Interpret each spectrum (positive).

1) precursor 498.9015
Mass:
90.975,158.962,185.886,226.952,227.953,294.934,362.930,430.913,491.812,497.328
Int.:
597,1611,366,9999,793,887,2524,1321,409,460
Reads as inorganic or metal-containing ion. Eluted at 14.6 min.

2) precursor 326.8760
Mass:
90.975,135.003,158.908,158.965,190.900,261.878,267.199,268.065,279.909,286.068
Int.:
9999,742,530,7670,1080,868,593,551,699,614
Reads as inorganic or metal-containing ion. Eluted at 14.5 min.

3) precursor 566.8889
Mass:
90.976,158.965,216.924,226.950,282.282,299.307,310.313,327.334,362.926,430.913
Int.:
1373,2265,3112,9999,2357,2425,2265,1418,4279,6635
Reads as inorganic or metal-containing ion. A better scan would help confirm this. Eluted at 14.5 min.

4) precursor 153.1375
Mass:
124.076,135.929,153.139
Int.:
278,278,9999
Ion formula probably C9H17N2+. A better scan would help confirm this. Eluted at 14.6 min.

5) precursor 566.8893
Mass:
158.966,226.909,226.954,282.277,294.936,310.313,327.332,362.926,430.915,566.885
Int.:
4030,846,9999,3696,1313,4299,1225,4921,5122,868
Reads as inorganic or metal-containing ion. A better scan would help confirm this. Eluted at 14.6 min.

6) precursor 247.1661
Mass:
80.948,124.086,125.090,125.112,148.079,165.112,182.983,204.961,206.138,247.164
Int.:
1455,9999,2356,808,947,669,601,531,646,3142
Composition C12H19N6+; not identified further. A better scan would help confirm this. Eluted at 14.5 min.
Assigned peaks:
  247.164: C12H19N6+ (precursor)
  206.138: C10H16N5+ (loss of C2H3N)
  165.112: C8H13N4+ (loss of C4H6N2)
  124.086: C6H10N3+ (loss of C6H9N3)

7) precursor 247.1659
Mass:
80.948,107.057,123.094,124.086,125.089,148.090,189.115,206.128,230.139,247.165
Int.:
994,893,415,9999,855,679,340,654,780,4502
Ion formula probably C12H19N6+. A better scan would help confirm this. Eluted at 14.6 min.
Assigned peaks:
  247.165: C12H19N6+ (precursor)
  230.139: C12H16N5+ (loss of NH3)
  124.086: C6H10N3+ (loss of C6H9N3)

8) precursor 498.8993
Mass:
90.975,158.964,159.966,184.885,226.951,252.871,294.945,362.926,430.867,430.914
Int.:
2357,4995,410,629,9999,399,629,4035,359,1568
Reads as inorganic or metal-containing ion. Eluted at 14.6 min.

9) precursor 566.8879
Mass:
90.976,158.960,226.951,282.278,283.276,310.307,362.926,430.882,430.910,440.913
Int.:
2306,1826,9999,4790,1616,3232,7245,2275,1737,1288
Reads as inorganic or metal-containing ion. A better scan would help confirm this. Eluted at 14.6 min.

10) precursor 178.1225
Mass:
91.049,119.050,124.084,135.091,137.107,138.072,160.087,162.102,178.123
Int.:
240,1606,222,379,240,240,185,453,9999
Composition C11H16NO+; not identified further. A better scan would help confirm this. Eluted at 14.6 min.
Assigned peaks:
  178.123: C11H16NO+ (precursor)
  162.102: C11H14O+•
  160.087: C11H12O+•
  119.050: C8H7O+ (loss of C3H9N)

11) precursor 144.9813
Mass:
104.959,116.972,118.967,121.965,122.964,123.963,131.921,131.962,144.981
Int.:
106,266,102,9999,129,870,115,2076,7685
Reads as inorganic or metal-containing ion. Eluted at 14.6 min.

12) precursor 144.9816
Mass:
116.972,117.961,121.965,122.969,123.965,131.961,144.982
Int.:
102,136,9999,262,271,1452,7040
Reads as inorganic or metal-containing ion. Eluted at 14.7 min.

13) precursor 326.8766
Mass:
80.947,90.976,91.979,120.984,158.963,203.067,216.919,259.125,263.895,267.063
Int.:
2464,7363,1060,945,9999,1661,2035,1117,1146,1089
Reads as inorganic or metal-containing ion. A better scan would help confirm this. Eluted at 14.5 min.

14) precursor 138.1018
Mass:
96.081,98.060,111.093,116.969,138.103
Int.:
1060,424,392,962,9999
Ion C7H12N3+, likely [M+H]+ of C7H11N3; structure open. Eluted at 14.6 min.

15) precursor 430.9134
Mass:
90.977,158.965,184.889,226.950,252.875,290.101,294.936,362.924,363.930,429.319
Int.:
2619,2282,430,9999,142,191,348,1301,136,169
Reads as inorganic or metal-containing ion. Eluted at 14.7 min.

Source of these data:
Acquired on: maXis
Sample metadata: run type: pooled QC
Study: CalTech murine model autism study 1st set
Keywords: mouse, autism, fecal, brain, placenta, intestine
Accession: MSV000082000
